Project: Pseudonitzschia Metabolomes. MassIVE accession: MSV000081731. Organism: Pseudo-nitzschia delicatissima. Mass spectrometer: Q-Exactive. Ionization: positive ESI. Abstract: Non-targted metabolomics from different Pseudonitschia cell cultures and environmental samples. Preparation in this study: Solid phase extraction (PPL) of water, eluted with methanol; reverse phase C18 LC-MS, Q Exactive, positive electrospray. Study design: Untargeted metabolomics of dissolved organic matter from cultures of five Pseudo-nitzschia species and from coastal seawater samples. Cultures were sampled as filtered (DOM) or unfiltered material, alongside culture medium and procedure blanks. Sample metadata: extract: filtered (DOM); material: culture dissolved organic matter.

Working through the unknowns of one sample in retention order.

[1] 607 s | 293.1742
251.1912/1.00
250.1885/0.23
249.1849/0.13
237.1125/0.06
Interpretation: Ion C17H25O4+, likely [M+H]+ of C17H24O4; structure open. Much of the strong signal is not assigned to this ion.

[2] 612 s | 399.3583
296.2943/1.00 = C19H38NO+ loss of C4H9NO2
381.3144/0.21
358.1506/0.19
109.1011/0.07 = C8H13+
149.0962/0.06 = C10H13O+
Interpretation: Likely pendecamaine, CCCCCCCCCCCCCCCC(=O)NCCC[N+](C)(C)CC(=O)[O-] or a close isomer (C23H46N2O3, [M+H]+).
Candidates for C23H46N2O3 [M+H]+, with the chance of each: pendecamaine, CCCCCCCCCCCCCCCC(=O)NCCC[N+](C)(C)CC(=O)[O-], p=0.74; none of these, p=0.26

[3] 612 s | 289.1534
289.1523/1.00 = precursor
119.0852/0.74 = C9H11+ loss of C3H16NaO4P
95.0856/0.63 = C7H11+ loss of C5H16NaO4P
121.1013/0.59 = C9H13+ loss of C3H14NaO4P
85.0651/0.56 = C5H9O+
109.1014/0.49 = C8H13+ loss of C4H14NaO4P
271.2050/0.48
81.0701/0.47 = C6H9+
147.1171/0.46 = C11H15+ loss of CH12NaO4P
145.1013/0.44 = C11H13+ loss of CH14NaO4P
233.0916/0.43 = C8H19NaO4P+ loss of C4H8
107.0856/0.39 = C8H11+ loss of C4H16NaO4P
90.9768/0.38
159.1169/0.36
271.1693/0.33
187.1121/0.24
133.1008/0.23 = C10H13+ loss of C2H14NaO4P
161.1329/0.21
83.0856/0.20 = C6H11+
243.2104/0.19
149.0966/0.18 = C10H13O+ loss of C2H14NaO3P
97.0649/0.17 = C6H9O+ loss of C6H18NaO3P
105.0698/0.17 = C8H9+ loss of C4H18NaO4P
169.1015/0.16
229.1247/0.15
229.1602/0.15
124.0870/0.14
163.1110/0.14 = C11H15O+ loss of CH12NaO3P
135.1167/0.14 = C10H15+ loss of C2H12NaO4P
173.0963/0.14
213.1266/0.14
185.1326/0.14
173.1324/0.13
166.0974/0.13
215.1441/0.13
161.0966/0.13
Interpretation: Ion C12H27NaO4P+, likely [M+Na]+ of C12H27O4P; structure open. This ion alone may not settle the call.
